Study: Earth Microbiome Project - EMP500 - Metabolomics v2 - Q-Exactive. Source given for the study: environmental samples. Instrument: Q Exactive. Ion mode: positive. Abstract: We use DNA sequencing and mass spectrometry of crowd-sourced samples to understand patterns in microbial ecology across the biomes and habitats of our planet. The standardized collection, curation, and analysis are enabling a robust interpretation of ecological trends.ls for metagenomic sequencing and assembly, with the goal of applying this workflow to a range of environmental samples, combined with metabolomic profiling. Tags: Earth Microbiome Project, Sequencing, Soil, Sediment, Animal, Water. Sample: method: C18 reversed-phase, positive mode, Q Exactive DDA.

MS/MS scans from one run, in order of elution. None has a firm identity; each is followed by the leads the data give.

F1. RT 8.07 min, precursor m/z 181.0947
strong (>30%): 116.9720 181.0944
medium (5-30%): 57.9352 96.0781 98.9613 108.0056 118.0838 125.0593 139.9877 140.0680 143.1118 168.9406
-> Best ion formula, uncertain: C7H14N2NaO2+. Much of the strong signal is not assigned to this ion.

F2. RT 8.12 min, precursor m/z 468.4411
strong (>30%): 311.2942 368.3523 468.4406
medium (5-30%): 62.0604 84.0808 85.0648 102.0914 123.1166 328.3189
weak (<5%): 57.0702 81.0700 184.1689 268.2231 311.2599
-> [M+H]+ of C29H57NO3; probably CCCCCCCCCCCCCCCCCC(=O)OCCN1C(C)(C)CC(O)CC1(C)C or a near isomer. Likely class: Fatty Acyls. (p = 0.72).
Peaks:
468.4406 C29H58NO3+ (precursor)
368.3523 C23H46NO2+
311.2942 C20H39O2+
184.1689 C11H22NO+
123.1166 C9H15+
102.0914 C5H12NO+
85.0648 C5H9O+
84.0808 C5H10N+
62.0604 C2H8NO+
57.0702 C4H9+
Ranked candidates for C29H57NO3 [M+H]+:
CCCCCCCCCCCCCCCCCC(=O)OCCN1C(C)(C)CC(O)CC1(C)C 72%
other 28%

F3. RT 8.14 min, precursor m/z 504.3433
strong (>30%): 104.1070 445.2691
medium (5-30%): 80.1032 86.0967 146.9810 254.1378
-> Tentatively the lipid LPC O-16:0 (C24H52NO6P, [M+Na]+). (p = 0.64).
Peaks:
445.2691 C21H43NaO6P+
146.9810 C2H5NaO4P+
104.1070 C5H14NO+
86.0967 C5H12N+

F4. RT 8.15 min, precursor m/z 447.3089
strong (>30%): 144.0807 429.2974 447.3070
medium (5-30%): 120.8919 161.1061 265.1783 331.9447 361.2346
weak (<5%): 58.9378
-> Best ion formula, uncertain: C25H44NaO5+. A better scan would help confirm this.

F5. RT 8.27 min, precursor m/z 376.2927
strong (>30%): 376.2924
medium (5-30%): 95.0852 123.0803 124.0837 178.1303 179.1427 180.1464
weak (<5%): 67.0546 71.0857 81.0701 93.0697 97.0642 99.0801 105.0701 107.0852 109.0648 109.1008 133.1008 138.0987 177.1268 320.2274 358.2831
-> Best ion formula, uncertain: C24H39O3+. The selected precursor is its M+1 isotope peak. (p = 0.59)

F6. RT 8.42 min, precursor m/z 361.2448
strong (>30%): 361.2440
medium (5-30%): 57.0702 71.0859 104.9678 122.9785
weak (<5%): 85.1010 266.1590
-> By mass alone: 85.1010 C6H13+, 71.0859 C5H11+, 57.0702 C4H9+.

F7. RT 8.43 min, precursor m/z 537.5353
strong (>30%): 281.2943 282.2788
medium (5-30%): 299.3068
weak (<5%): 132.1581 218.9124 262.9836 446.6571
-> [M+H]+ of C34H68N2O2; probably N-[2-(hexadecanoylamino)ethyl]hexadecanamide, CCCCCCCCCCCCCCCC(=O)NCCNC(=O)CCCCCCCCCCCCCCC or a near isomer. Likely class: Fatty Acyls. (p = 0.72).
Peaks:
299.3068 C18H39N2O+
282.2788 C18H36NO+
281.2943 C18H37N2+
Ranked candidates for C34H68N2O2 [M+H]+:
N-[2-(hexadecanoylamino)ethyl]hexadecanamide, CCCCCCCCCCCCCCCC(=O)NCCNC(=O)CCCCCCCCCCCCCCC 72%
2-hexyl-N-[2-(2-hexyldecanoylamino)ethyl]decanamide, CCCCCCCCC(CCCCCC)C(=O)NCCNC(=O)C(CCCCCC)CCCCCCCC 4%
other 24%

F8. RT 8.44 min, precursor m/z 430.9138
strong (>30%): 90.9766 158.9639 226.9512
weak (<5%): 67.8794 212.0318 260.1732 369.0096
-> Probably not a sample metabolite as such: salt cluster ion, C6H6O12Na7+. (p = 0.84)

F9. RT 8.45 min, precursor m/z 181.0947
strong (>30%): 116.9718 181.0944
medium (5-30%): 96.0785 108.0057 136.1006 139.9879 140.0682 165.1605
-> Best ion formula, uncertain: C7H14N2NaO2+.

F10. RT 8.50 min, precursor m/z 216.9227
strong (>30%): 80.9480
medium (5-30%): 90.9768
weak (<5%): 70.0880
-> Probably not a sample metabolite as such: salt cluster ion, C2H2O4ClNa4+. A better scan would help confirm this. (p = 0.95)

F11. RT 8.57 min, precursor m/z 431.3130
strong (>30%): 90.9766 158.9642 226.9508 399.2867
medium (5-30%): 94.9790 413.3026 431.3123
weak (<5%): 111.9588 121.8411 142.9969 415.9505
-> The ion is C25H44NaO4+. This ion alone may not settle the call. Much of the strong signal is not assigned to this ion.

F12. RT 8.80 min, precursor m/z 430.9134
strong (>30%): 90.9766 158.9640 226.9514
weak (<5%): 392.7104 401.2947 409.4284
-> Probably not a sample metabolite as such: salt cluster ion, C6H6O12Na7+. (p = 0.84)

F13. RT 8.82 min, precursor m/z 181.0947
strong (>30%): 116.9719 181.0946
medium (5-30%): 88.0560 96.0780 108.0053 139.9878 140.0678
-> Best ion formula, uncertain: C7H14N2NaO2+.

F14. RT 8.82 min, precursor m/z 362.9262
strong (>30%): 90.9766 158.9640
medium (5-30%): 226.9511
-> Probably not a sample metabolite as such: salt cluster ion, C5H5O10Na6+. (p = 0.94)

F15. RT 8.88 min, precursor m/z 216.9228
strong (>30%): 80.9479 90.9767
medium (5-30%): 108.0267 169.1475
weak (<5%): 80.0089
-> Reads as inorganic or metal-containing ion. (p = 0.65)

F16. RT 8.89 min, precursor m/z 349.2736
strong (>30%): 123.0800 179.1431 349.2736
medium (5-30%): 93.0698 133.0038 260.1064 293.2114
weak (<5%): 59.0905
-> [M+H]+ of C22H36O3; a weak lead is 12,15-Epoxy-13,14-dimethyleicosa-10,12,14-trienoic acid, CCCCCc1oc(C=CCCCCCCCCC(=O)O)c(C)c1C or something close to it. (p = 0.50).
Peaks:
349.2736 C22H37O3+ (precursor)
293.2114 C18H29O3+
179.1431 C12H19O+
123.0800 C8H11O+
93.0698 C7H9+
Ranked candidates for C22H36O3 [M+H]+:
12,15-Epoxy-13,14-dimethyleicosa-10,12,14-trienoic acid, CCCCCc1oc(C=CCCCCCCCCC(=O)O)c(C)c1C 38%
other 62%

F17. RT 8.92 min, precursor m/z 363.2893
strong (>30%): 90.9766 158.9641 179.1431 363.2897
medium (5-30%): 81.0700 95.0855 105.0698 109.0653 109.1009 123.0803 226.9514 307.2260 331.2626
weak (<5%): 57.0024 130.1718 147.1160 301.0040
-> The ion is C23H39O3+. A better scan would help confirm this.

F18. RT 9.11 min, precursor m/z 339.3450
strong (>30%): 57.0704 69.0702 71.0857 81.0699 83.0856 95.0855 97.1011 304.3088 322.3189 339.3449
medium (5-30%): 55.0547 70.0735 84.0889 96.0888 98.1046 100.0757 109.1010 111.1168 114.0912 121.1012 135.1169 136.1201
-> Tentatively the lipid FA 22:1 amide (C22H43NO, [M+H]+). The selected precursor is its M+1 isotope peak. (p = 0.91)

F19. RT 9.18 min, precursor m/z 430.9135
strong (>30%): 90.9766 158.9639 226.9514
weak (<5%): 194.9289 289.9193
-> Probably not a sample metabolite as such: salt cluster ion, C6H6O12Na7+. (p = 0.84)

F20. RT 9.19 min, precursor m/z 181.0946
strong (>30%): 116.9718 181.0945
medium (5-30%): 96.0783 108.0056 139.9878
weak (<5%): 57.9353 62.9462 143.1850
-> Best ion formula, uncertain: C7H14N2NaO2+.

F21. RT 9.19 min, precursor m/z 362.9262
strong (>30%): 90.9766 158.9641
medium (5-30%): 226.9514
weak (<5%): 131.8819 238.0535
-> Probably not a sample metabolite as such: salt cluster ion, C5H5O10Na6+. (p = 0.94)

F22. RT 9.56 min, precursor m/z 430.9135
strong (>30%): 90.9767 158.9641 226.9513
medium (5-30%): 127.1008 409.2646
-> Probably not a sample metabolite as such: salt cluster ion, C6H6O12Na7+. (p = 0.84)
